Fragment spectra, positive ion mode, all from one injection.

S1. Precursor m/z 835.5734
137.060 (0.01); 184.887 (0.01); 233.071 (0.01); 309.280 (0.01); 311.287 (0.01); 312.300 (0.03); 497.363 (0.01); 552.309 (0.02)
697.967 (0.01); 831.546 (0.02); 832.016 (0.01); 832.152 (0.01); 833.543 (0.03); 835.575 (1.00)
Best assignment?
Composition C42H84NaO14+; not identified further. This ion alone may not settle the call. Elutes at 470 s.

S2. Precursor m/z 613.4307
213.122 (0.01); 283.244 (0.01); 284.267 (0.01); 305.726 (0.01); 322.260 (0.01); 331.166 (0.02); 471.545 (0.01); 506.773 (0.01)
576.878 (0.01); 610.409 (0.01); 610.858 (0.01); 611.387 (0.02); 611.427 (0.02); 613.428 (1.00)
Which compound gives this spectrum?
Tentative composition C32H62NaO9+. A better scan would help confirm this. Elutes at 452 s.

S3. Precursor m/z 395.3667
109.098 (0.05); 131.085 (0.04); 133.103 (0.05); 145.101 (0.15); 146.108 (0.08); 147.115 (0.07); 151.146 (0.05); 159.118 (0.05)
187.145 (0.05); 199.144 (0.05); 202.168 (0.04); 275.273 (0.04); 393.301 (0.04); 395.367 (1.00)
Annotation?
Composition C29H47+; not identified further. Elutes at 495 s.

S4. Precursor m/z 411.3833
109.101 (1.00) <C8H13+>; 110.101 (0.08); 119.086 (0.05) <C9H11+>; 121.098 (0.05); 127.112 (0.21) <C8H15O+>; 160.116 (0.06); 161.138 (0.07); 173.137 (0.12)
255.213 (0.07); 267.273 (0.06); 283.243 (0.09); 335.330 (0.08) <C23H43O+ loss of C3H8O2>; 393.376 (0.12); 395.370 (0.08)
What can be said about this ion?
Ion C26H51O3+, likely [M+H]+ of C26H50O3; structure open. A better scan would help confirm this. Estimated probability 0.73. Elutes at 492 s.
Candidates for C26H50O3 [M+H]+, with the chance of each: 4-(oxolan-2-yl)butan-2-yl octadecanoate, CCCCCCCCCCCCCCCCCC(=O)OC(C)CCC1CCCO1 13%; 6-(oxiran-2-yl)hexyl octadecanoate, CCCCCCCCCCCCCCCCCC(=O)OCCCCCCC1CO1 4%; none of these 83%

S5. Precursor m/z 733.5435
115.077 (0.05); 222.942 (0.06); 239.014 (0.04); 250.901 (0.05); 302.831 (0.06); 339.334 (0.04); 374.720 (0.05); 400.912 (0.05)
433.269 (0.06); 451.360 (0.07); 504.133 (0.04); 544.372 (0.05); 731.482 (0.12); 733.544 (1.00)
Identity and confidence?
Tentative composition C38H78NaO11+. This ion alone may not settle the call. Elutes at 495 s.

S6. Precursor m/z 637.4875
89.059 (0.05); 101.060 (0.08) <C5H9O2+>; 133.085 (0.15); 265.159 (0.05) <C19H21O+>; 311.294 (1.00) <C20H39O2+>; 312.295 (0.16); 634.114 (0.09); 634.154 (0.17)
634.191 (0.10); 634.386 (0.06); 634.432 (0.05); 635.156 (0.22); 635.453 (0.09); 637.481 (0.20) <precursor>
Identity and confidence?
Ion C34H69O10+, likely [M+H]+ of C34H68O10; structure open. Estimated probability 0.74. Elutes at 476 s.
Candidates for C34H68O10 [M+H]+, with the chance of each: CCCCCCCCCCCCCCCCCC(=O)OCCOCCOCCOCCOCCOCCOCCOCCO 39%; CC(C)CCCCCCCCCCCCCCC(=O)OCCOCCOCCOCCOCCOCCOCCOCCO 4%; none of these 57%

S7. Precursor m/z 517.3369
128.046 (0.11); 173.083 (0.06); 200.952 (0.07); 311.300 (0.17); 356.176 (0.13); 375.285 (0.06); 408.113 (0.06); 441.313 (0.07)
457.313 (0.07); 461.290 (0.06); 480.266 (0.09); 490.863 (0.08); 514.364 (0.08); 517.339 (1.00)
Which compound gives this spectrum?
Tentative composition C27H49O9+. A better scan would help confirm this. Elutes at 466 s.

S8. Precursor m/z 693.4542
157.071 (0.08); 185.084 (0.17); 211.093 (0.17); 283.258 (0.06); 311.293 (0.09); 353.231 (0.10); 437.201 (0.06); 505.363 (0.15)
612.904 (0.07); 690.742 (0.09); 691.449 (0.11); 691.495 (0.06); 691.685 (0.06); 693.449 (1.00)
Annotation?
Composition C37H66NaO10+; not identified further. A better scan would help confirm this. Elutes at 480 s.

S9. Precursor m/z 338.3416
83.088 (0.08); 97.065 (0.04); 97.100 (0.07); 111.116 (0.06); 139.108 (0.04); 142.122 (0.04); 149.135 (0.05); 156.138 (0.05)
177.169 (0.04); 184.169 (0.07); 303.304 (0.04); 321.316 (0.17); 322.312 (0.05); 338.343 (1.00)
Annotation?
Precursor loses NH3 to 321.316, H2O + NH3 to 303.304. Small ions: 156.138 C9H18NO+, 111.116 C8H15+, 97.100 C7H13+, 97.065 C6H9O+. Elutes at 494 s.

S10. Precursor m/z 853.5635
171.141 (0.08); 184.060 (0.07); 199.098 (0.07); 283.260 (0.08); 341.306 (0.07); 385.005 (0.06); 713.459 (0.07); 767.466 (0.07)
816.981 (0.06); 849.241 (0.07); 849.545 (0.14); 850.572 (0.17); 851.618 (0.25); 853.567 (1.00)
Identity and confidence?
Tentative composition C42H86KO14+. This ion alone may not settle the call. Elutes at 467 s.

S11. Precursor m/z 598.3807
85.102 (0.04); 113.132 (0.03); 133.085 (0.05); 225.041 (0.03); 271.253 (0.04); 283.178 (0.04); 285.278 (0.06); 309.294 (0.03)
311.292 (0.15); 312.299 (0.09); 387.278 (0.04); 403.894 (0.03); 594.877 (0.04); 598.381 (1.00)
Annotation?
Small ions: 113.132 C8H17+, 85.102 C6H13+. Elutes at 450 s.

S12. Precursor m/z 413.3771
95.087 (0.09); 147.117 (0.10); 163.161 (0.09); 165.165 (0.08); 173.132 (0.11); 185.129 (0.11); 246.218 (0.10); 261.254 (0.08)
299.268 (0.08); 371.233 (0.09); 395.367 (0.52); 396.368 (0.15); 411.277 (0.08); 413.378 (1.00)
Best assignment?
Composition C29H49O+; not identified further. Elutes at 464 s.

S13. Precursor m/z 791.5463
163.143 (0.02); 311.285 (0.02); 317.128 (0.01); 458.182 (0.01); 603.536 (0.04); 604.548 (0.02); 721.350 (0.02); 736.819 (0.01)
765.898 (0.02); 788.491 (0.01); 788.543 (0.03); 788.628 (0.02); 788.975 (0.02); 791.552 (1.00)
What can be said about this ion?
Tentative composition C40H80NaO13+. This ion alone may not settle the call. Elutes at 474 s.

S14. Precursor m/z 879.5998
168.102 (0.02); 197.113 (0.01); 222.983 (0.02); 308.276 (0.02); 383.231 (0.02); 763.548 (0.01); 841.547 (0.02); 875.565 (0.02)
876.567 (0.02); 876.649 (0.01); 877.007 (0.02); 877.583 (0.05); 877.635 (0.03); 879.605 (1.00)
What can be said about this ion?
Tentative composition C44H88NaO15+. This ion alone may not settle the call. Elutes at 469 s.

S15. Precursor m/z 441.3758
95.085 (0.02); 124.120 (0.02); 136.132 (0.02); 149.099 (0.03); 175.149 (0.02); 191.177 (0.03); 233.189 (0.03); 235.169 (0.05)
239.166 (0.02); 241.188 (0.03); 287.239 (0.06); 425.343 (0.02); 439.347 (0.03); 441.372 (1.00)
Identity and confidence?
Small ions: 95.085 C7H11+. Elutes at 473 s.

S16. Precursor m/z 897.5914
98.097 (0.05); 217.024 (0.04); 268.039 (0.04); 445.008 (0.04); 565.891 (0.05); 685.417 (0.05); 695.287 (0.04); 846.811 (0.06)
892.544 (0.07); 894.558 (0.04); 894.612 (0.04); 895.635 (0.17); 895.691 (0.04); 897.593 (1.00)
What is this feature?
Small ions: 98.097 C6H12N+. Elutes at 464 s.

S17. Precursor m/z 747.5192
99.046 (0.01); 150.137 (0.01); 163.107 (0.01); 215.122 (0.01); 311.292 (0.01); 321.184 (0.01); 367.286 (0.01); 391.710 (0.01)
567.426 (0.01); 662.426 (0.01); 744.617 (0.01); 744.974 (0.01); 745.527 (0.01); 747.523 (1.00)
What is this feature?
Tentative composition C38H76NaO12+. A better scan would help confirm this. Elutes at 475 s.

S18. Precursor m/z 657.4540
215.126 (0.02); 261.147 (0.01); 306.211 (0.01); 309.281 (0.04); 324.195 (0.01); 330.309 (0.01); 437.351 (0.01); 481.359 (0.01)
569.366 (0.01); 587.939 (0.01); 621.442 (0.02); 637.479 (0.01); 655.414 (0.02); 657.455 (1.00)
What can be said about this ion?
Tentative composition C34H66NaO10+. A better scan would help confirm this. Elutes at 449 s.

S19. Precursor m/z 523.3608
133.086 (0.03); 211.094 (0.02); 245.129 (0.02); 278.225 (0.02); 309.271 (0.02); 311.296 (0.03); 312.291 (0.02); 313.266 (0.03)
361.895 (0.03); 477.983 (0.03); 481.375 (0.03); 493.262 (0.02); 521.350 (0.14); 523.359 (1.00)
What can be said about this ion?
Tentative composition C28H52NaO7+. A better scan would help confirm this. Elutes at 457 s.

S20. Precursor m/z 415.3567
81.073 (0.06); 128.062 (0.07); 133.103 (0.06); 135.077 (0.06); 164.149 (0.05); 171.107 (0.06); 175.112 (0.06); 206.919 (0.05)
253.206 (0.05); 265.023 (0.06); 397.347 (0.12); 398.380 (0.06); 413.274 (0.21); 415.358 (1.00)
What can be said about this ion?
Tentative composition C28H47O2+. Elutes at 488 s.

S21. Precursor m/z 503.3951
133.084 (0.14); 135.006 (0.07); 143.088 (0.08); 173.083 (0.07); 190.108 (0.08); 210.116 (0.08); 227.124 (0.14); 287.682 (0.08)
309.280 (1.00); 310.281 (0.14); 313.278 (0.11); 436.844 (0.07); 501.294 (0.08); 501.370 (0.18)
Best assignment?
Tentative composition C28H55O7+. A better scan would help confirm this. Elutes at 453 s.

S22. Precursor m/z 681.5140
89.042 (0.07); 133.089 (0.07); 171.184 (0.08); 311.293 (1.00) <C20H39O2+>; 312.284 (0.06); 353.271 (0.06); 421.360 (0.07); 508.999 (0.07)
551.094 (0.06); 623.302 (0.06); 678.463 (0.20); 678.953 (0.08); 679.434 (0.41); 679.496 (0.06)
Best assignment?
Ion C36H73O11+, likely [M+H]+ of C36H72O11; structure open. Estimated probability 0.74. Elutes at 476 s.
Candidates for C36H72O11 [M+H]+, with the chance of each: CCCCCCCCCCCCCCCCCC(=O)OCCOCCOCCOCCOCCOCCOCCOCCOCCO 39%; none of these 61%

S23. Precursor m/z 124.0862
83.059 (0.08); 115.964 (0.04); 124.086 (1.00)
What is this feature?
Composition C6H10N3+; not identified further. A better scan would help confirm this. Elutes at 488 s.

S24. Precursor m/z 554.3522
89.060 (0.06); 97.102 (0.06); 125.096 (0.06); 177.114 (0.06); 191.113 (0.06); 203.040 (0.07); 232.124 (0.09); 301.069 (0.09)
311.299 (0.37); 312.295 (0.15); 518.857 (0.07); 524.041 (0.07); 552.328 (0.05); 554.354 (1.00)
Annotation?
Small ions: 89.060 C4H9O2+. Possible markers: 89.060 (polyethylene glycol unit). Elutes at 452 s.

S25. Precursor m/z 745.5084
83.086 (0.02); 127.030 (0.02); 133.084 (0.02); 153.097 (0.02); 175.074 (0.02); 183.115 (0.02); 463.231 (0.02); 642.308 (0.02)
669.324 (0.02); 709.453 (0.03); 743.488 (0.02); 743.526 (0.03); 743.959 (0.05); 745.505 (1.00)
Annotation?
Composition C38H74NaO12+; not identified further. A better scan would help confirm this. Elutes at 447 s.

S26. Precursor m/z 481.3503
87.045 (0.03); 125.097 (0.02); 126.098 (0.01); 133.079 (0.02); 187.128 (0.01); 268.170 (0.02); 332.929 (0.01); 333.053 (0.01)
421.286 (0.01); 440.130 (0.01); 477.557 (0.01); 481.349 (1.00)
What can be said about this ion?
Tentative composition C26H50NaO6+. This ion alone may not settle the call. Elutes at 452 s.

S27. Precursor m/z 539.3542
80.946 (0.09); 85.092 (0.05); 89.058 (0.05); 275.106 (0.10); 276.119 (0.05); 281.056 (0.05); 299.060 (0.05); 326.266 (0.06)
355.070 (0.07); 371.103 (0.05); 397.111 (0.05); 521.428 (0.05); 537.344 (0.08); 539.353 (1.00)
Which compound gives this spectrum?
Tentative composition C28H52NaO8+. A better scan would help confirm this. Elutes at 449 s.

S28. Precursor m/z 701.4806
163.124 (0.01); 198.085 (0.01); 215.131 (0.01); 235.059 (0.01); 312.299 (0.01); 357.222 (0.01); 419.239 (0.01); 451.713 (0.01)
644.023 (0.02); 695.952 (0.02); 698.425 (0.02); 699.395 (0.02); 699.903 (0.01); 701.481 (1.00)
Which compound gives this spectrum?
Tentative composition C36H70NaO11+. A better scan would help confirm this. Elutes at 448 s.

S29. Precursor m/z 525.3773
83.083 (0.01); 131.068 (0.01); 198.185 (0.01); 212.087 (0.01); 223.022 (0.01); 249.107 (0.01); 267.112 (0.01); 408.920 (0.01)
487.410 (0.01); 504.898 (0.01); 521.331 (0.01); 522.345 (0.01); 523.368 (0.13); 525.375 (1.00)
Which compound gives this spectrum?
Tentative composition C28H54NaO7+. A better scan would help confirm this. Elutes at 454 s.
